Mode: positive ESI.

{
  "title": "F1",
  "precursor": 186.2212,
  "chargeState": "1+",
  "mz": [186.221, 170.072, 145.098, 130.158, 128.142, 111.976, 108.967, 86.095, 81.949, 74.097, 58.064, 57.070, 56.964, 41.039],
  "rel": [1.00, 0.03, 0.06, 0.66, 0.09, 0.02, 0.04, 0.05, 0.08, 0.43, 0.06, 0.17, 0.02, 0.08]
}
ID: Ion formula probably C12H28N+. The call may need more than this one scan.
Peak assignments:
- 41.039 = C3H5+
- 57.070 = C4H9+
- 58.064 = C3H8N+
- 74.097 = C4H12N+
- 130.158 = C8H20N+
- 186.221 = precursor

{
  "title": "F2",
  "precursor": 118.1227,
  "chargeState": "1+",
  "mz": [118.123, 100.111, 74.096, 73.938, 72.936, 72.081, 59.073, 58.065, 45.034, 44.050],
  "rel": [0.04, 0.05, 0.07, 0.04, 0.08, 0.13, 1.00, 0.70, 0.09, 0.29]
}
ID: Likely N,N-Diethylethanolamine, CCN(CC)CCO (C6H15NO, [M+H]+). Likely class: Organonitrogen compounds.
Structure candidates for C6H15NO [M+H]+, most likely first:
- N,N-Diethylethanolamine, CCN(CC)CCO, p=0.79
- not listed, p=0.21
Peak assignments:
- 44.050 = C2H6N+
- 45.034 = C2H5O+
- 58.065 = C3H8N+
- 72.081 = C4H10N+
- 74.096 = C4H12N+
- 100.111 = C6H14N+
- 118.123 = precursor

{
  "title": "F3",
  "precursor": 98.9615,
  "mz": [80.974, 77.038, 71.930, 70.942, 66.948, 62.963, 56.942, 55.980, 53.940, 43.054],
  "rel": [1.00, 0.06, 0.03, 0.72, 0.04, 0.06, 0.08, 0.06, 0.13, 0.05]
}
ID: Likely inorganic or metal-containing ion.

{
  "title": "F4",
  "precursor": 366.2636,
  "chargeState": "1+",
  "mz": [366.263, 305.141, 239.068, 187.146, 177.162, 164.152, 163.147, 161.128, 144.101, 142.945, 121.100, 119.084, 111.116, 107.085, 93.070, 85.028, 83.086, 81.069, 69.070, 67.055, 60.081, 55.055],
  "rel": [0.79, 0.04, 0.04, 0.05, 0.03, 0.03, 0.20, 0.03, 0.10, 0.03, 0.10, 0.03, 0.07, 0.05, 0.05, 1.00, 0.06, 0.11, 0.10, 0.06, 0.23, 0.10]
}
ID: Tentatively the lipid CAR 14:3 (C21H35NO4, [M+H]+).
Peak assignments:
- 55.055 = C4H7+
- 60.081 = C3H10N+
- 67.055 = C5H7+
- 69.070 = C5H9+
- 81.069 = C6H9+
- 83.086 = C6H11+
- 85.028 = C4H5O2+
- 93.070 = C7H9+
- 107.085 = C8H11+
- 111.116 = C8H15+
- 121.100 = C9H13+
- 144.101 = C7H14NO2+
- 163.147 = C12H19+
- 366.263 = precursor

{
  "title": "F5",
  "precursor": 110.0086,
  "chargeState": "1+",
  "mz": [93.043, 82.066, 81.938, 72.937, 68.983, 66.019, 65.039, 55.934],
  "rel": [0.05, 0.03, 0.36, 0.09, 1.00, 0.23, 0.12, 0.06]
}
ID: Likely inorganic or metal-containing ion.

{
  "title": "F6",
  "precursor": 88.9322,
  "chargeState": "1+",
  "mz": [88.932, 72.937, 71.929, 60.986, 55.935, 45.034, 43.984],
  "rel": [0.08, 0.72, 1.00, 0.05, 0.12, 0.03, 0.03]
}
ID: Likely inorganic or metal-containing ion.

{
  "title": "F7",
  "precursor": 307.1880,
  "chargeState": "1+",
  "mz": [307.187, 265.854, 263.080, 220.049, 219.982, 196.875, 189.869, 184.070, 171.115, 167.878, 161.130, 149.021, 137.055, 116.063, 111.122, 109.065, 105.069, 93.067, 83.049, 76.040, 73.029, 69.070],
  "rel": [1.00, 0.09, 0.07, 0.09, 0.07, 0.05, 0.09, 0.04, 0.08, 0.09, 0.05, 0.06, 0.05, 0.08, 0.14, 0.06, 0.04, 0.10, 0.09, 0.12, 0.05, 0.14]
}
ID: Mass differences fit C6H10O4 to 161.130. Fragments with one fitting formula: 83.049 C5H7O+, 73.029 C3H5O2+, 69.070 C5H9+.

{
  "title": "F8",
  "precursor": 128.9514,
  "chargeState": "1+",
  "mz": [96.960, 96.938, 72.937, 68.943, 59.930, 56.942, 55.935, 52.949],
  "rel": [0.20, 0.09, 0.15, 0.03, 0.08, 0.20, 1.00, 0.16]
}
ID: Likely inorganic or metal-containing ion.

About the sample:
Organism or sample type: Homo sapiens
MS platform: 6545 Q-TOF LC/MS
Dataset: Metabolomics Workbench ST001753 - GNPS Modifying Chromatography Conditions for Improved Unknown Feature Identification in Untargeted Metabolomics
